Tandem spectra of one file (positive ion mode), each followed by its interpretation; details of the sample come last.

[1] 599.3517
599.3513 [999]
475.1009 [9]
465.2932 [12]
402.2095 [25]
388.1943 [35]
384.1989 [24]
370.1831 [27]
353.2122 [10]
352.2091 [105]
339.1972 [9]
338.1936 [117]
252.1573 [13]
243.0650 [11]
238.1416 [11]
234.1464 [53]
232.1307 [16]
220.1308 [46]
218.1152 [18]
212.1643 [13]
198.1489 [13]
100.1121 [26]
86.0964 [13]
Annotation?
By mass alone: 100.1121 C6H14N+, 86.0964 C5H12N+. Observed at 323 s.

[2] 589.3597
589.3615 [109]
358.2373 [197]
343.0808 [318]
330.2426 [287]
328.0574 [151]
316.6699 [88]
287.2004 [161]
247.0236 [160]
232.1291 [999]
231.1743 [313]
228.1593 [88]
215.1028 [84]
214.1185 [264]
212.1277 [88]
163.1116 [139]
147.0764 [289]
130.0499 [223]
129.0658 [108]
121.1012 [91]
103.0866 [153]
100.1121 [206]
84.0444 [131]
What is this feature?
By mass alone: 163.1116 C11H15O+, 147.0764 C5H11N2O3+, 130.0499 C5H8NO3+, 129.0658 C5H9N2O2+, 121.1012 C9H13+, 103.0866 C4H11N2O+, 100.1121 C6H14N+, 84.0444 C4H6NO+. Candidate ion formulas, none certain: C31H49N4O7+ (86% of fragment height). Observed at 325 s.

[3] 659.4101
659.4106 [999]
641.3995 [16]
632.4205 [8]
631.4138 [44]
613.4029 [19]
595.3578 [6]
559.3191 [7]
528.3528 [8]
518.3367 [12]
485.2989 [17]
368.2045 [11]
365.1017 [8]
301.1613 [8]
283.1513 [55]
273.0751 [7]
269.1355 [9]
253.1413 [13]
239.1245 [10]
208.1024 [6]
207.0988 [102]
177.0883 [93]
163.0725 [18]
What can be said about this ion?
Losses from the precursor: H2O to 641.3995, CO to 631.4138, CH2O2 to 613.4029. Observed at 326 s.

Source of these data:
Source: Alternaria
Instrument: Q Exactive
Preparation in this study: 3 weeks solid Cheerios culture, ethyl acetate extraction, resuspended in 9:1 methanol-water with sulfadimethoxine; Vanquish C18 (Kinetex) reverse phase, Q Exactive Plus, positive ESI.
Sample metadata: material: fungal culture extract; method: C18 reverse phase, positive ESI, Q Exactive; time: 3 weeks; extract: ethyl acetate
Title: Chemical and Genetic Fungal Diversity
Repository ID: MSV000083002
